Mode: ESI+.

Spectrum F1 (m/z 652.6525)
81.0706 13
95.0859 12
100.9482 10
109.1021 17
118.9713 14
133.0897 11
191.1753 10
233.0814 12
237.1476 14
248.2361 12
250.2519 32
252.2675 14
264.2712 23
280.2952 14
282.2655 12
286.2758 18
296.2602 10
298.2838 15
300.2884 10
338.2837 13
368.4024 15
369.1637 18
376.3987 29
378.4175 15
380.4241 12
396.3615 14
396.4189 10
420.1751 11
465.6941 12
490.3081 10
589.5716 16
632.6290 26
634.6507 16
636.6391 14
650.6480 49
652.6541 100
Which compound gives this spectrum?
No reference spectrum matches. No formula scored well. By mass alone: 95.0859 C7H11+, 81.0706 C6H9+. RT 11.7 min.

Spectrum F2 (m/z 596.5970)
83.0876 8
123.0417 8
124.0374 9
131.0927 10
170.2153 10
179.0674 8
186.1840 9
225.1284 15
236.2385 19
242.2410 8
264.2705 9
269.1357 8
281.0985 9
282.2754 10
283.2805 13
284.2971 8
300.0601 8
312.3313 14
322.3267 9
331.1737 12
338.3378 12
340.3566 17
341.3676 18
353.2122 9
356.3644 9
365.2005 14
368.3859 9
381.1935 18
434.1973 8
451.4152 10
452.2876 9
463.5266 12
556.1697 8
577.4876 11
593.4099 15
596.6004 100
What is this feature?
Best ion formula, uncertain: C38H78NO3+. A better scan would help confirm this. RT 11.7 min.

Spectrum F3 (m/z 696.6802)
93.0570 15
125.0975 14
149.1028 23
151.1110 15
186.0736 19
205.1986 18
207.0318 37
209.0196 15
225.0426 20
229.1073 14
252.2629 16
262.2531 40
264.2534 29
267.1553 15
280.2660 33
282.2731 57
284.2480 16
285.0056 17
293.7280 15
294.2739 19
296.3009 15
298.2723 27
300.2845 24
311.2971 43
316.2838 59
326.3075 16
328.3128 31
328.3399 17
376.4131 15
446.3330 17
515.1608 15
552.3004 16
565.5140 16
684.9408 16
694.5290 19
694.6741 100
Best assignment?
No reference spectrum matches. No formula scored well. RT 11.9 min.

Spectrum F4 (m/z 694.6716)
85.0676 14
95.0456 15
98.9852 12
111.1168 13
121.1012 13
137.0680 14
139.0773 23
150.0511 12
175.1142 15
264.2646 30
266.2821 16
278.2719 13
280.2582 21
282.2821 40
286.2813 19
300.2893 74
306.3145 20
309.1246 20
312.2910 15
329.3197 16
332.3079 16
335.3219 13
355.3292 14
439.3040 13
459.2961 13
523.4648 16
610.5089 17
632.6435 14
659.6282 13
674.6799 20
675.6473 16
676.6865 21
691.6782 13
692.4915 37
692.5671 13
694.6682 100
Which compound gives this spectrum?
Best ion formula, uncertain: C44H88NO4+. Much of the strong signal is not assigned to this ion. RT 12.1 min.

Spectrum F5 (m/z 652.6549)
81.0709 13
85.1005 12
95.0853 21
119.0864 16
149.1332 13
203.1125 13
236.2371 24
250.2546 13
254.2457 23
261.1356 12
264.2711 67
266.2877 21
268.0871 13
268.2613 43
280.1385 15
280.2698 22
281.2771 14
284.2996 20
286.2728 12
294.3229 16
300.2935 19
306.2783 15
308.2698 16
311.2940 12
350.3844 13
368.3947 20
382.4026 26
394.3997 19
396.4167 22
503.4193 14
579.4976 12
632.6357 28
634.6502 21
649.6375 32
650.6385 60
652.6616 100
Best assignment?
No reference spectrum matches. No formula scored well. By mass alone: 149.1332 C11H17+, 95.0853 C7H11+, 85.1005 C6H13+. RT 12.1 min.

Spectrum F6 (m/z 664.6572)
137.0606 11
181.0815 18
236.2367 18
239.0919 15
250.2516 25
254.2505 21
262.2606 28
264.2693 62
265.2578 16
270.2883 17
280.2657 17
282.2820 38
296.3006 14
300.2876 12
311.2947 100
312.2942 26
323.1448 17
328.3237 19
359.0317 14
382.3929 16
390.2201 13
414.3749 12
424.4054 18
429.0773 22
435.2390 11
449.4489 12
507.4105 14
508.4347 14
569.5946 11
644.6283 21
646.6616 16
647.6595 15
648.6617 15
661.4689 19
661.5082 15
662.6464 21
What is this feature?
Best ion formula, uncertain: C43H86NO3+. A better scan would help confirm this. RT 12.2 min.

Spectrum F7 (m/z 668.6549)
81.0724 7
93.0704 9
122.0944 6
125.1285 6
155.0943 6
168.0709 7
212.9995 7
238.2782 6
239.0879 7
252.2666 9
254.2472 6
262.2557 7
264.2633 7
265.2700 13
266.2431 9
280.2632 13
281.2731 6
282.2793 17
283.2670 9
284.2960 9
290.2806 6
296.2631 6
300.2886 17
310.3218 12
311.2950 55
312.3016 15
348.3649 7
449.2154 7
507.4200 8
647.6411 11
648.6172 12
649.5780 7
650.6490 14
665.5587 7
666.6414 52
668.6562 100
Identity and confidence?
Best ion formula, uncertain: C42H86NO4+. RT 12.2 min.

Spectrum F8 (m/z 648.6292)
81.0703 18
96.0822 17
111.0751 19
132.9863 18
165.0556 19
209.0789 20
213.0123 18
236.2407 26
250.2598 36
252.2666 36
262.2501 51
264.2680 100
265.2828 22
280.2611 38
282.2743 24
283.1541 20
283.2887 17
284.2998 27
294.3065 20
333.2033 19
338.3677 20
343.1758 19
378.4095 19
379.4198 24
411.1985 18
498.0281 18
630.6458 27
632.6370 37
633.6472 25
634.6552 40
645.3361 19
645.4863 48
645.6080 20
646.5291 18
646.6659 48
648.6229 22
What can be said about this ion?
Best ion formula, uncertain: C42H82NO3+. Much of the strong signal is not assigned to this ion. RT 12.3 min.

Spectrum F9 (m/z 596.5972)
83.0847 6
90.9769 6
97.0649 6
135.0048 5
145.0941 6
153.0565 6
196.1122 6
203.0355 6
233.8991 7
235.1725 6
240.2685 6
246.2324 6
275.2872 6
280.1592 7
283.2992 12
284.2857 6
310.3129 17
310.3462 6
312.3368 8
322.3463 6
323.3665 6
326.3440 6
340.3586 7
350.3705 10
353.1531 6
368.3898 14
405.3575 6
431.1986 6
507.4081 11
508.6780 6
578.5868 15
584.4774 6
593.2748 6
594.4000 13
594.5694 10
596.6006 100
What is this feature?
Best ion formula, uncertain: C38H78NO3+. RT 12.3 min.

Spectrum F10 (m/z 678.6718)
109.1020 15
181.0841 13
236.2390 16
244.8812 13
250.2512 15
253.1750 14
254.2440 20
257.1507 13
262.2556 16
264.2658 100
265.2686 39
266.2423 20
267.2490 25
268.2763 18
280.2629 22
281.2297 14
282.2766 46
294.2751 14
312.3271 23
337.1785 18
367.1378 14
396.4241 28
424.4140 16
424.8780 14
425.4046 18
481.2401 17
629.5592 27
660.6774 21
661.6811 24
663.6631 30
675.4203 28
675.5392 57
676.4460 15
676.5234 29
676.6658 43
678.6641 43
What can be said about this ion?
Best ion formula, uncertain: C44H88NO3+. A better scan would help confirm this. Much of the strong signal is not assigned to this ion. RT 12.3 min.

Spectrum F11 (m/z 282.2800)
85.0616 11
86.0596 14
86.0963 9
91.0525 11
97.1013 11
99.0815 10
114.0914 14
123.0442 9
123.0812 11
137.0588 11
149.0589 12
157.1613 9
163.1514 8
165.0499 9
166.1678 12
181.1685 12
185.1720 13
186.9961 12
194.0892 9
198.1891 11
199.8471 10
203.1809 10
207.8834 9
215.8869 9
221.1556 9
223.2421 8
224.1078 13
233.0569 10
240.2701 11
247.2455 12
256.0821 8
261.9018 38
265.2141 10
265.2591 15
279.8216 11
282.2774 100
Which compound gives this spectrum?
Best ion formula, uncertain: C18H36NO+. A better scan would help confirm this. Much of the strong signal is not assigned to this ion. RT 12.4 min.

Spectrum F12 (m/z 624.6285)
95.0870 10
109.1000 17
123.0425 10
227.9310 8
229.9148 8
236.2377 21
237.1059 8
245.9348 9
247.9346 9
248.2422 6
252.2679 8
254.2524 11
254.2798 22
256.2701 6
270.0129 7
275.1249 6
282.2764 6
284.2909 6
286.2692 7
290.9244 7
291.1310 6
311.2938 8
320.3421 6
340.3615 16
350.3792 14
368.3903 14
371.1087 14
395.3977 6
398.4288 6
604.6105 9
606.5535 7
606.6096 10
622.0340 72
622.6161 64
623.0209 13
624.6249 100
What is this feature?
Best ion formula, uncertain: C40H82NO3+. RT 12.4 min.

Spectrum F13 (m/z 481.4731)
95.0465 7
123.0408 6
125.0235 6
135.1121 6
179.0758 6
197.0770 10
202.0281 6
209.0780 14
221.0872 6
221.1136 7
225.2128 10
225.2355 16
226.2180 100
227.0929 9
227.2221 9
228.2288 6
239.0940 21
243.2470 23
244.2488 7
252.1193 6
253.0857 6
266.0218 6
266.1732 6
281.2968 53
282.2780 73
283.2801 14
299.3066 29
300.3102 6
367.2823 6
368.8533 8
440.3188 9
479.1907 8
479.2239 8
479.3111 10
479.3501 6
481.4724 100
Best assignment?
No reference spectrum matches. No formula scored well. By mass alone: 135.1121 C5H15N2O2+, 125.0235 C6H5O3+. RT 12.4 min.

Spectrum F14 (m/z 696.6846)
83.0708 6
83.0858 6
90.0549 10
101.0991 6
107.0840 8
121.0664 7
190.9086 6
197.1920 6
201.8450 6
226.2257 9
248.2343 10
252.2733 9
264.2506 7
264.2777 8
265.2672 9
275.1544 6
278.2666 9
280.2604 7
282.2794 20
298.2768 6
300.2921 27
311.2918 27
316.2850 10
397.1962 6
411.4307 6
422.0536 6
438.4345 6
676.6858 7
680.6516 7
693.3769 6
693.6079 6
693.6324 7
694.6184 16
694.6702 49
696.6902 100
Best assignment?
Best ion formula, uncertain: C44H90NO4+. A better scan would help confirm this. RT 12.5 min.

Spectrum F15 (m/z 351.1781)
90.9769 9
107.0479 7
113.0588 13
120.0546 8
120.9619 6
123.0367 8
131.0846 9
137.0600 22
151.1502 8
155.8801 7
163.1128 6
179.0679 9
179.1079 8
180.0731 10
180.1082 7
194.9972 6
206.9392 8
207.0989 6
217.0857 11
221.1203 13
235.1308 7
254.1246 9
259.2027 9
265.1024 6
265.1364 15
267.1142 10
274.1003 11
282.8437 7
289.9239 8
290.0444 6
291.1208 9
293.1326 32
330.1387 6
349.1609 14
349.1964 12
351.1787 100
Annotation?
Best ion formula, uncertain: C17H28NaO6+. The call may need more than this one scan. RT 12.6 min.

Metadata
Acquired on: maXis 4G
Run type: blank
Method: maXis 4G LC-MS
Project: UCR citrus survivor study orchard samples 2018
